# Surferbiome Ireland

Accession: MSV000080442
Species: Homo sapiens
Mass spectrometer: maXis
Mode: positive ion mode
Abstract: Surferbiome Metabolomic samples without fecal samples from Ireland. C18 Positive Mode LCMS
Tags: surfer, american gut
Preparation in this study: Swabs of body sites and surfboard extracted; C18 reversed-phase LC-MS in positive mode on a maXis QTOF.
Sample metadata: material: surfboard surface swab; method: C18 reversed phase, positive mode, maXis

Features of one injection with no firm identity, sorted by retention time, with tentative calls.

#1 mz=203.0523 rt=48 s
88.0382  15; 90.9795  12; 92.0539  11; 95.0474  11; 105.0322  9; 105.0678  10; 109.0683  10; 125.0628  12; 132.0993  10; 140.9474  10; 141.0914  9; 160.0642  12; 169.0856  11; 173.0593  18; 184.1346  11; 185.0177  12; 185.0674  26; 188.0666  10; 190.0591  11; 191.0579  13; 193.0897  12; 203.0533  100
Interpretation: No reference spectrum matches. Formula: undetermined.

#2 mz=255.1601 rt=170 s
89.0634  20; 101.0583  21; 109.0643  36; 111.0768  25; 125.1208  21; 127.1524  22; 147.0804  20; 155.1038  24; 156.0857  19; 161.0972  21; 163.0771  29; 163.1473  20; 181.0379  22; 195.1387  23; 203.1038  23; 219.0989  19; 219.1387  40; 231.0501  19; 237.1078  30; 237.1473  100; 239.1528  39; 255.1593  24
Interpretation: Tentative composition C14H23O4+. Much of the strong signal is not assigned to this ion.

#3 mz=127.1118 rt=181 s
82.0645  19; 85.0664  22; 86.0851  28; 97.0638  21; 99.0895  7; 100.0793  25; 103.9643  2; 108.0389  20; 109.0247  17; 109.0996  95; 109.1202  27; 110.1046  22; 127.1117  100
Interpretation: Ion formula C8H15O+; adduct and structure open. A better scan would help confirm this.

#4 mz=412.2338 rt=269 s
85.0648  17 C5H9O+; 86.0681  7; 105.0323  9; 109.0669  7; 121.1009  22 C9H13+; 125.0960  16 C8H13O+; 149.0589  11 C9H9O2+; 149.0960  11 C10H13O+; 167.1073  100 C10H15O2+; 168.1079  14; 185.1180  57 C10H17O3+; 186.1227  9; 189.1083  6; 211.0969  8 C11H15O4+; 237.1477  6 C14H21O3+ (C7H13NO4 lost); 261.1500  6 C16H21O3+ (C5H13NO4 lost); 359.1889  5; 375.2513  6; 377.1968  13 C21H29O6+ (H2O + NH3 lost); 377.2269  6; 393.2404  7; 397.2209  6
Interpretation: Tentative composition C21H34NO7+.

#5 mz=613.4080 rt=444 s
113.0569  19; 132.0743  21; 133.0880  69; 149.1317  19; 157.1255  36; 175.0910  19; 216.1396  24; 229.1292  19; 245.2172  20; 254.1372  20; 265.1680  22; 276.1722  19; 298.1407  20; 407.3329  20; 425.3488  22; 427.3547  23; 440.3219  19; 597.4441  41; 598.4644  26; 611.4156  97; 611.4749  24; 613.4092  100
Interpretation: Tentative composition C35H58NaO7+. Another ion of the same compound would help confirm this. Much of the strong signal is not assigned to this ion.

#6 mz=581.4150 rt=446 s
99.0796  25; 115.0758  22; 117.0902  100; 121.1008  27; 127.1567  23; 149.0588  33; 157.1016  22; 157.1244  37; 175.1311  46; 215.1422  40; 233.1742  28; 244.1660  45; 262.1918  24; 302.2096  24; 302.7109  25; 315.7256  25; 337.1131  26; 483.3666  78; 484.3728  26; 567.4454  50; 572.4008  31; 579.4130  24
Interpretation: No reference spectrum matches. Formula: undetermined. Fragments with one fitting formula: 157.1016 C12H13+, 121.1008 C9H13+, 115.0758 C6H11O2+.

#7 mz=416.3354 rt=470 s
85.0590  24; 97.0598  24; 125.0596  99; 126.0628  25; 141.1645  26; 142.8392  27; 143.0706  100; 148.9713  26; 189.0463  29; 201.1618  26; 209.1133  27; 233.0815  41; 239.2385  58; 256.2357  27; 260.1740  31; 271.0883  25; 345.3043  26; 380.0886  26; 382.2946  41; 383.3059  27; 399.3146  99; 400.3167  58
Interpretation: Tentative composition C23H46NO5+. A better scan would help confirm this.

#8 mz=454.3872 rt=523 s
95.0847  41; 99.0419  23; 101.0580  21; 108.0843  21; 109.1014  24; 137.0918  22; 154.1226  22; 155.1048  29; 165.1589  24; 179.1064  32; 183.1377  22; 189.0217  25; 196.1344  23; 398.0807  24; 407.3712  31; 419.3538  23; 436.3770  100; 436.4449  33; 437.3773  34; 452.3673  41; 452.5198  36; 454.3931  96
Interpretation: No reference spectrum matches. Formula: undetermined. Precursor loses H2O to 436.3770. Fragments with one fitting formula: 109.1014 C8H13+, 95.0847 C7H11+.
